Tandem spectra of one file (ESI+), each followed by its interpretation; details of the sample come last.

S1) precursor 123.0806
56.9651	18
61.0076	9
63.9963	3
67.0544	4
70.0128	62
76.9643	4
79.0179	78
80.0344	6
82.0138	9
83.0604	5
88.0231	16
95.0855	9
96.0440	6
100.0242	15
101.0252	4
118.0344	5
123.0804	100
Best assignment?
Ion C8H11O+, likely [M+H]+ of C8H10O; structure open. It comes off at 3.0 min.

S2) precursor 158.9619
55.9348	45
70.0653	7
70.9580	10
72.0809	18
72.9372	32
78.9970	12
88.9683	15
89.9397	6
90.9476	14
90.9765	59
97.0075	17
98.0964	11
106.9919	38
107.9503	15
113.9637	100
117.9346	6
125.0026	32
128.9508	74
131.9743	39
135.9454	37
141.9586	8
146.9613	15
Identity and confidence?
Reads as inorganic or metal-containing ion. It comes off at 3.0 min.

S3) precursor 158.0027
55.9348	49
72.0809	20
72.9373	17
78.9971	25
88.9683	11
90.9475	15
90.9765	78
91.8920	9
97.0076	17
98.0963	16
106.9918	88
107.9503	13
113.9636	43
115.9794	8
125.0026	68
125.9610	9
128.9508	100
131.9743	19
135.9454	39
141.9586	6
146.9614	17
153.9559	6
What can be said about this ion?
Unknown. It comes off at 3.1 min.

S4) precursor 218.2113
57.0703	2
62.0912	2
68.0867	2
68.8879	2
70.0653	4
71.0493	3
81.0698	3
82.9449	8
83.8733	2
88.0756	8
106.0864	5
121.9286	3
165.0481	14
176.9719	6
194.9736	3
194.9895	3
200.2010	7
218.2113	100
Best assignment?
The ion is C12H28NO2+. It comes off at 3.1 min.

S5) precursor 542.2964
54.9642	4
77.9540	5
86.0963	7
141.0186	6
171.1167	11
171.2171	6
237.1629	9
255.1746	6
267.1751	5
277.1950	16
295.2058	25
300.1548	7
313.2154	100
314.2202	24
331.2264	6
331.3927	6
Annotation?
Low-mass fragments fit 171.1167 C13H15+, 141.0186 C6H5O4+, 86.0963 C5H12N+. It comes off at 3.1 min.

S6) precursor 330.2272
60.0811	15	C3H10N+
67.0545	22	C5H7+
70.0657	4
85.0284	7	C4H5O2+
109.1012	100	C8H13+
110.1045	13
127.1117	29	C8H15O+
149.0595	17	C9H9O2+
152.1602	4
162.8676	4
192.1324	4
200.1515	4
271.1542	9	C14H23O5+ (loss of C3H9N)
330.2272	57	C17H32NO5+ (precursor)
What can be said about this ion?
Ion C17H32NO5+, likely [M+H]+ of C17H31NO5; structure open. It comes off at 3.2 min.

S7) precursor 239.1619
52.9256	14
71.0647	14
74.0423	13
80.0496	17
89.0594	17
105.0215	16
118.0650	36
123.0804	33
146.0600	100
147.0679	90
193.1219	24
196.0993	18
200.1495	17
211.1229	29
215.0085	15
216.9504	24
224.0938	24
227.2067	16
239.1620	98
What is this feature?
Low-mass fragments fit 89.0594 C4H9O2+. It comes off at 3.2 min.

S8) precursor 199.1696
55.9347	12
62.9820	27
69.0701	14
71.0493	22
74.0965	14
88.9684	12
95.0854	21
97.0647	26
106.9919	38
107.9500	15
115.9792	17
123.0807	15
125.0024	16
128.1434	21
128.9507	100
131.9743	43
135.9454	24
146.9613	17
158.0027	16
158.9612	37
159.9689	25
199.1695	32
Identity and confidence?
Ion C12H23O2+, likely [M+H]+ of C12H22O2; structure open. Some main peaks are unassigned, so the spectrum may be mixed. It comes off at 3.2 min.

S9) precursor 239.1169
80.0493	3	C5H6N+
83.8962	2
84.9594	3
89.0597	5
100.1119	2
113.0593	4
118.0650	7	C8H8N+
123.0804	6	C8H11O+
126.1278	3
146.0601	23	C9H8NO+ (loss of C6H7N)
147.0679	21	C9H9NO+•
160.0753	5	C10H10NO+ (loss of C5H5N)
198.0911	7	C13H12NO+ (loss of C2H3N)
211.1231	7	C14H15N2+ (loss of CO)
216.9510	3
224.0939	5	C14H12N2O+•
239.1175	100	C15H15N2O+ (precursor)
What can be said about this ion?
Ion C15H15N2O+, likely [M+H]+ of C15H14N2O; structure open. This scan alone may not settle the call. It comes off at 3.2 min.

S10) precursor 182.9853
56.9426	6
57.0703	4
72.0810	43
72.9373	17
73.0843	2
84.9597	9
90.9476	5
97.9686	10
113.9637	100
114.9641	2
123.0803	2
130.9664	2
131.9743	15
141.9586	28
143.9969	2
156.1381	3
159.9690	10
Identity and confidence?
Probably not a sample metabolite as such: iron adduct ion, FeC5H7N2O2+. It comes off at 3.3 min.

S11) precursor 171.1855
72.0445	6
72.0809	7	C4H10N+ (loss of C6H13N)
84.9597	3
86.0964	3
88.9525	22
89.0709	9
89.9398	3
100.1120	100	C6H14N+ (loss of C4H9N)
101.1155	5
111.0806	4
113.1074	5	C6H13N2+ (loss of C4H10)
128.1434	6	C8H18N+ (loss of C2H5N)
130.0169	2
130.9665	7
142.1465	22
148.0276	4
148.9769	6
171.1854	7	C10H23N2+ (precursor)
What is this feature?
Ion C10H23N2+, likely [M+H]+ of C10H22N2; structure open. It comes off at 3.3 min.
Ranked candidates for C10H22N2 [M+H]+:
N,N,N',N'-tetraethylethene-1,2-diamine, CCN(C=CN(CC)CC)CC: 17%
none of these: 83%

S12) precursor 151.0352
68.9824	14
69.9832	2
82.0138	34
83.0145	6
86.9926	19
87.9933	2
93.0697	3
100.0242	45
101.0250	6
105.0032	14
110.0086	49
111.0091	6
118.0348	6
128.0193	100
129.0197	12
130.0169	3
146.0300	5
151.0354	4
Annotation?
Probably not a sample metabolite as such: magnesium adduct ion, MgC5H7N2O2+. It comes off at 3.4 min.

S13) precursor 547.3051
126.0219	100	C2H8NO3S+
131.0857	10	C10H11+
157.1009	17	C12H13+
169.1006	9	C13H13+
171.1167	13	C13H15+
197.1327	28	C15H17+
206.0480	9	C7H12NO4S+
211.1481	13	C16H19+
215.1428	9	C15H19O+
223.1478	24
224.0585	20	C7H14NO5S+
225.1270	9
251.1792	10
305.2254	27
323.2359	12
333.2210	15
335.2369	9
460.2517	10
476.2465	25	C26H38NO5S+ (loss of H9NO3)
477.2490	11
494.2566	26	C26H40NO6S+ (loss of 2 H2O + NH3)
495.2589	13
Identity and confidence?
Ion C26H47N2O8S+, likely [M+NH4]+ of C26H43NO8S; structure open. Likely class: Steroids and steroid derivatives. It comes off at 3.4 min.
Ranked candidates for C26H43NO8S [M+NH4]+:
CC(C=CC(=O)NCCS(=O)(=O)O)C1CCC2C3C(O)C(O)C4CC(O)CCC4(C)C3CC(O)C12C: 10%
none of these: 90%

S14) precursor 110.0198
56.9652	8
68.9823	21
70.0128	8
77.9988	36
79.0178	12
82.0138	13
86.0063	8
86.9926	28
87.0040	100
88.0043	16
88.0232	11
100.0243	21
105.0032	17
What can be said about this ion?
Probably not a sample metabolite as such: magnesium adduct ion, MgC2H4N3O+. It comes off at 3.4 min.

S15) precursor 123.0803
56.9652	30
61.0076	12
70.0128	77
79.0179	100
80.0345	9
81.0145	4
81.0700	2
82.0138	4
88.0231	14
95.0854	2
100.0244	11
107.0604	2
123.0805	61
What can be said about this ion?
Ion C8H11O+, likely [M+H]+ of C8H10O; structure open. It comes off at 3.4 min.

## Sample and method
Organism or sample type: Mus sp.
Acquired on: Q Exactive
Material: small intestine lumen contents
Study: Mice GI lumen contents
